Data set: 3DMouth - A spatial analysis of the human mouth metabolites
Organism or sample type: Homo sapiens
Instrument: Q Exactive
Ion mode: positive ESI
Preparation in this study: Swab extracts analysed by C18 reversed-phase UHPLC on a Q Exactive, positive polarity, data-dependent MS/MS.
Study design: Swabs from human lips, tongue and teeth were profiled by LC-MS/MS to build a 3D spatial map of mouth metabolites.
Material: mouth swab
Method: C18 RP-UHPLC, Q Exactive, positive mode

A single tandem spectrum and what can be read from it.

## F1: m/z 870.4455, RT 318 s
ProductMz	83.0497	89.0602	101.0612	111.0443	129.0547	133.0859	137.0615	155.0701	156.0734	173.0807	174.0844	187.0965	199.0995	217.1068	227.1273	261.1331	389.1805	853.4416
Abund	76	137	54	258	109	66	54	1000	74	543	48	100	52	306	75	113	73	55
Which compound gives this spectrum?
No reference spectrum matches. Formula: undetermined. Low-mass fragments fit 101.0612 C5H9O2+, 89.0602 C4H9O2+.
